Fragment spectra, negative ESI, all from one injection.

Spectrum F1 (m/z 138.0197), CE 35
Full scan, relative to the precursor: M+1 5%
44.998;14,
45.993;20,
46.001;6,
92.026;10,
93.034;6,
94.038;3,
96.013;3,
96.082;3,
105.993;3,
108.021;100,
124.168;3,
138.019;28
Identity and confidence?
[M-H]- of C6H5NO3; best candidate, uncertain: 4-Nitrophenol, O=[N+]([O-])c1ccc(O)cc1. Eluted at 682 s.

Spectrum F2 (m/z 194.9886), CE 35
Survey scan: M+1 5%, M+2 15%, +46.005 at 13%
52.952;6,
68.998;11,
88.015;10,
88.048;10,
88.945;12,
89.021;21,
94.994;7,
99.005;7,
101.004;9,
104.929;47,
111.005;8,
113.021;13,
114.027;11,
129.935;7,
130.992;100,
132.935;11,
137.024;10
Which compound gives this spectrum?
Ion C4HF6O2-, likely [M-H]- of C4H2F6O2; structure open. Much of the strong signal is not assigned to this ion. Eluted at 646 s.

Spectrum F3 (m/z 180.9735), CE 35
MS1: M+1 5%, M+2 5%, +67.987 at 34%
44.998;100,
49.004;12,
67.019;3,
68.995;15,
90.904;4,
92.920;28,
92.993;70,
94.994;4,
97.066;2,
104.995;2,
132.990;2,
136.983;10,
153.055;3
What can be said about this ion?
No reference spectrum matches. Ranked ion formulas (unconfirmed): C4H6O4PS- 0.20. Precursor loses CO2 to 136.983. Eluted at 656 s.

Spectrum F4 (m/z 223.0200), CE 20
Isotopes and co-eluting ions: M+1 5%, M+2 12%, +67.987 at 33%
55.004;17,
62.988;25 "CFO2-",
92.995;100 "C3F3-",
114.079;23,
116.995;50 "C5F3-",
119.011;23 "C5H2F3-",
139.017;39 "C5H3F4- (CH2F2O2 lost)",
143.162;18,
145.886;23,
154.992;28,
158.987;52 "C4F5O- (C2H5FO lost)",
182.987;31 "C3HF6O2- (C3H4 lost)"
What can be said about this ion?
Ion C6H5F6O2-, likely [M-H]- of C6H6F6O2; structure open. This scan alone may not settle the call. Estimated probability 0.85. Eluted at 668 s.

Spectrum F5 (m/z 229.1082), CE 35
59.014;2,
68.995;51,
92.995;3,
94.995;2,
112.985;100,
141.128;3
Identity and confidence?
Best ion formula, uncertain: C11H17O5-. Much of the strong signal is not assigned to this ion. The spectrum may be mixed. Eluted at 676 s.

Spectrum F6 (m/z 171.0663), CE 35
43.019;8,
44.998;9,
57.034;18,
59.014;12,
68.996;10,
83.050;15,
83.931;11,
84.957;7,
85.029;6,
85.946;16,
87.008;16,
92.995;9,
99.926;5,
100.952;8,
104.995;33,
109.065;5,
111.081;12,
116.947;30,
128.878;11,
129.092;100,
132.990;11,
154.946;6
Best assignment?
Best ion formula, uncertain: C8H11O4-. Much of the strong signal is not assigned to this ion. The spectrum may be mixed. Eluted at 665 s.

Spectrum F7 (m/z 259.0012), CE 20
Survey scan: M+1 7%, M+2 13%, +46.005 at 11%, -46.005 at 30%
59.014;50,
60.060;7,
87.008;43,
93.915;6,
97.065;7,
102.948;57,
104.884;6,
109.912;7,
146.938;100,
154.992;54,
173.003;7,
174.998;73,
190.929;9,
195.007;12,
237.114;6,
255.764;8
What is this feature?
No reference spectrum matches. No confident formula. Eluted at 674 s.

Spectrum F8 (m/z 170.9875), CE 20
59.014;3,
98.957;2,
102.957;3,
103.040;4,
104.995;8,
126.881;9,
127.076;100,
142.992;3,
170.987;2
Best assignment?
Best ion formula, uncertain: C5F5O-. The call may need more than this one scan. Much of the strong signal is not assigned to this ion. The spectrum may be mixed. Eluted at 662 s.

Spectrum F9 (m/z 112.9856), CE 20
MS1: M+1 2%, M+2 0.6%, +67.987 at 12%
44.998;55,
68.995;100 "CF3- (CO2 lost)",
112.985;3 "C2F3O2- (precursor)"
Identity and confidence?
Composition C2F3O2-; not identified further. Likely class: Carboxylic acids and derivatives. May be an in-source fragment. Estimated probability 0.98. Eluted at 657 s.

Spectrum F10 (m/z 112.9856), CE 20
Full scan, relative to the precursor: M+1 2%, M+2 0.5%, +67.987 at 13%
44.998;55,
68.995;100 "CF3- (CO2 lost)",
112.985;3 "C2F3O2- (precursor)"
Annotation?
Composition C2F3O2-; not identified further. Likely class: Carboxylic acids and derivatives. May be an in-source fragment. Estimated probability 0.98. Eluted at 652 s.

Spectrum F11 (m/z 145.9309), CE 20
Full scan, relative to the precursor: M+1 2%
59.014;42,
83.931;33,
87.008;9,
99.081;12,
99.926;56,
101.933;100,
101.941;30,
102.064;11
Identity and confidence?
Likely inorganic or metal-containing ion. Estimated probability 0.80. Eluted at 661 s.

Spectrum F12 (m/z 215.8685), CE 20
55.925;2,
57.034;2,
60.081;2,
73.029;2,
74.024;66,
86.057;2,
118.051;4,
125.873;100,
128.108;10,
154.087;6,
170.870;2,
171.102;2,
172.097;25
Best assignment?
Likely inorganic or metal-containing ion. This scan alone may not settle the call. Estimated probability 0.78. The spectrum may be mixed. Eluted at 652 s.

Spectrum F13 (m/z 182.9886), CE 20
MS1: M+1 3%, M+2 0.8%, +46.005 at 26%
68.995;58 "CF3-",
112.985;100 "C2F3O2- (CHF3 lost)"
What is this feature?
Best ion formula, uncertain: C3HF6O2-. Estimated probability 0.82. Eluted at 644 s.

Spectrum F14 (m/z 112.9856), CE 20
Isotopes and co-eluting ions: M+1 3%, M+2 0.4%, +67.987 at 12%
44.998;58,
68.995;100 "CF3- (CO2 lost)",
112.985;3 "C2F3O2- (precursor)"
Best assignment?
Composition C2F3O2-; not identified further. Likely class: Carboxylic acids and derivatives. May be an in-source fragment. Estimated probability 0.98. Eluted at 662 s.

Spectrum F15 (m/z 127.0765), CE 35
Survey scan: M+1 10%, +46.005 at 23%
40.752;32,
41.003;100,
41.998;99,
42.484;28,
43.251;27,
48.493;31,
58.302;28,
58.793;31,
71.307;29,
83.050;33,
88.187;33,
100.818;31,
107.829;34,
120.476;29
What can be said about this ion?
Composition C7H11O2-; not identified further. Much of the strong signal is not assigned to this ion. Eluted at 659 s.

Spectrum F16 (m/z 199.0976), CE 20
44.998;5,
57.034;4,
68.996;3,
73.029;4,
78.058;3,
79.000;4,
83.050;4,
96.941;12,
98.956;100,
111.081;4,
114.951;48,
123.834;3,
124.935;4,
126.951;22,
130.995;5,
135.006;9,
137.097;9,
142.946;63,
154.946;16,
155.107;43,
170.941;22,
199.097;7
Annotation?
Best ion formula, uncertain: C10H15O4-. Much of the strong signal is not assigned to this ion. The spectrum may be mixed. Eluted at 664 s.

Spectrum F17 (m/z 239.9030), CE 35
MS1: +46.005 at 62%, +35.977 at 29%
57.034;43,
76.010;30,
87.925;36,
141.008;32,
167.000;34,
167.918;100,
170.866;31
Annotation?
Likely inorganic or metal-containing ion. This scan alone may not settle the call. Estimated probability 0.78. Eluted at 649 s.

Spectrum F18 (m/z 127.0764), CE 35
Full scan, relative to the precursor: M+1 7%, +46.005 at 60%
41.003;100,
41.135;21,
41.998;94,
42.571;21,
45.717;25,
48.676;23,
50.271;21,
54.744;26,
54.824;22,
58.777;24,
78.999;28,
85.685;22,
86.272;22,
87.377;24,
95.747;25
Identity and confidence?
Ion C7H11O2-, likely [M-H]- of C7H12O2; structure open. Much of the strong signal is not assigned to this ion. Eluted at 654 s.

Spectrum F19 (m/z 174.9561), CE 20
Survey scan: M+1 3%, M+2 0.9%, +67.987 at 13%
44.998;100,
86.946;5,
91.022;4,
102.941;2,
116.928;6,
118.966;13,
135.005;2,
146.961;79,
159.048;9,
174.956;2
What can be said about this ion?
Likely inorganic or metal-containing ion. Estimated probability 0.80. Eluted at 646 s.

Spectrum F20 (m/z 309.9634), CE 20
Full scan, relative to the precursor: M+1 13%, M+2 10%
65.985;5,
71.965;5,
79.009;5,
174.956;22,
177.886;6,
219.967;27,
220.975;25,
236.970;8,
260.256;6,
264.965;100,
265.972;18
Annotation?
Likely inorganic or metal-containing ion. Estimated probability 0.80. Eluted at 672 s.

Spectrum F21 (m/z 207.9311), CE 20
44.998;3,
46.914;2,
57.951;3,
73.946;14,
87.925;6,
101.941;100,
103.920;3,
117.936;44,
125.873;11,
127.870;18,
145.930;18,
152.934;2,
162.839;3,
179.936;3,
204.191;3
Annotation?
Likely inorganic or metal-containing ion. Estimated probability 0.80. Eluted at 681 s.

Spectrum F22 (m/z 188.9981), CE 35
44.998;19 "CHO2-",
54.948;14,
56.963;31,
59.014;14,
67.060;6,
68.995;100 "CF3-",
70.994;28 "C3FO-",
92.995;34 "C3F3- (C2H2F2O2 lost)",
99.081;59,
100.953;26,
104.996;21 "C4F3- (CH2F2O2 lost)",
118.995;98 "C4HF2O2- (CHF3 lost)",
120.991;8,
127.076;26,
129.055;48,
132.917;26,
163.207;7
Identity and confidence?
Best ion formula, uncertain: C5H2F5O2-. Estimated probability 0.51. The spectrum may be mixed. Eluted at 644 s.

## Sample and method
Organism or sample type: Homo sapiens
Instrument: Thermo Orbitrap Fusion Lumos Tribrid
Preparation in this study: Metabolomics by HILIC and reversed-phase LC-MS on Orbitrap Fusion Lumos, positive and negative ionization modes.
Treatment: rapamycin (mTOR inhibitor)
Method: reversed-phase negative mode
Health: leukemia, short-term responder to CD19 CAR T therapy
Material: CAR-T cells
This injection: outcome: Short term responders
Data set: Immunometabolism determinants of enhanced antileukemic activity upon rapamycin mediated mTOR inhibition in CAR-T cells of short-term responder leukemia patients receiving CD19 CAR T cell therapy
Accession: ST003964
